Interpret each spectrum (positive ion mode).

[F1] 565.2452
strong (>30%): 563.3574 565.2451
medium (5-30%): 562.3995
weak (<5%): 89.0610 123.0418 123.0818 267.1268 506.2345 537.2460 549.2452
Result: Ion formula probably C33H33N4O5+. A better scan would help confirm this. tR 426 s.

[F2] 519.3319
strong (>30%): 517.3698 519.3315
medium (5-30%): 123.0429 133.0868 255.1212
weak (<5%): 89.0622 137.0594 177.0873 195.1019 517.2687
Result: Ion formula probably C30H47O7+. The call may need more than this one scan. tR 435 s.

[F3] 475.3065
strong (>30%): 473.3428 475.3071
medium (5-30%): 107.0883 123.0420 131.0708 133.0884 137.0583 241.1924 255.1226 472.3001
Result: Fragments with one fitting formula: 131.0708 C6H11O3+. No confident formula. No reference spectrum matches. tR 436 s.

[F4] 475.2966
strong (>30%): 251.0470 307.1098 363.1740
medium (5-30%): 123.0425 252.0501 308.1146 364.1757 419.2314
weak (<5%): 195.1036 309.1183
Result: Ion C28H44O4P+, likely [M+H]+ of C28H43O4P; structure open. Likely class: Organic phosphoric acids and derivatives. tR 479 s.
Annotated peaks: 363.1740 C20H28O4P+ | 307.1098 C16H20O4P+ | 251.0470 C12H12O4P+
Chance of each structure for C28H43O4P [M+H]+: 0.30 bis(2,4-ditert-butylphenyl) hydrogen phosphate, CC(C)(C)c1ccc(OP(=O)(O)Oc2ccc(C(C)(C)C)cc2C(C)(C)C)c(C(C)(C)C)c1 | 0.07 bis(2,6-ditert-butylphenyl) hydrogen phosphate, CC(C)(C)c1cccc(C(C)(C)C)c1OP(=O)(O)Oc1c(C(C)(C)C)cccc1C(C)(C)C | 0.04 CC(C)(C)CC(C)(C)c1ccc(OP(=O)(O)Oc2ccc(C(C)(C)CC(C)(C)C)cc2)cc1 | 0.03 bis(3,5-ditert-butylphenyl) hydrogen phosphate, CC(C)(C)c1cc(OP(=O)(O)Oc2cc(C(C)(C)C)cc(C(C)(C)C)c2)cc(C(C)(C)C)c1 | 0.56 none of these

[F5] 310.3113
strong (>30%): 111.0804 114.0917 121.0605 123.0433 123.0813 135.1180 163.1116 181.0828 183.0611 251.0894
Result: Ion formula probably C20H40NO+. A better scan would help confirm this. tR 543 s.

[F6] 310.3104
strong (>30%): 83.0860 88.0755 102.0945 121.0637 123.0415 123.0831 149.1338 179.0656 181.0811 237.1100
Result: Ion formula probably C20H40NO+. A better scan would help confirm this. Much of the strong signal is not assigned to this ion. tR 553 s.

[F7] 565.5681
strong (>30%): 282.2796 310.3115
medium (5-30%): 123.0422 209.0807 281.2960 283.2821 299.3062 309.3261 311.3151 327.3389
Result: [M+H]+ of C36H72N2O2; probably N-[2-(hexadecanoylamino)ethyl]octadecanamide, CCCCCCCCCCCCCCCCCC(=O)NCCNC(=O)CCCCCCCCCCCCCCC or a near isomer. tR 555 s.
Annotated peaks: 327.3389 C20H43N2O+ | 310.3115 C20H40NO+ | 299.3062 C18H39N2O+ | 282.2796 C18H36NO+ | 281.2960 C18H37N2+
Chance of each structure for C36H72N2O2 [M+H]+: 0.71 N-[2-(hexadecanoylamino)ethyl]octadecanamide, CCCCCCCCCCCCCCCCCC(=O)NCCNC(=O)CCCCCCCCCCCCCCC | 0.29 none of these

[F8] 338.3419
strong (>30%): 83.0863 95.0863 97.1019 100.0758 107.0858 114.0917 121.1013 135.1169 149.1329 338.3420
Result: Ion C22H44NO+, likely [M+H]+ of C22H43NO; structure open. Likely class: Fatty Acyls. tR 578 s.
Annotated peaks: 338.3420 C22H44NO+ precursor | 149.1329 C11H17+ | 135.1169 C10H15+ | 121.1013 C9H13+ | 114.0917 C6H12NO+ | 107.0858 C8H11+ | 100.0758 C5H10NO+ | 97.1019 C7H13+ | 95.0863 C7H11+ | 83.0863 C6H11+

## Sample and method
Species: Ceratotherium simum simum
Acquired on: maXis
Preparation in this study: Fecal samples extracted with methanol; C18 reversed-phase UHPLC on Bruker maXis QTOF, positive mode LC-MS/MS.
Sample metadata: method: C18 UHPLC, Bruker maXis QTOF, positive mode; extract: methanol; material: feces
Project: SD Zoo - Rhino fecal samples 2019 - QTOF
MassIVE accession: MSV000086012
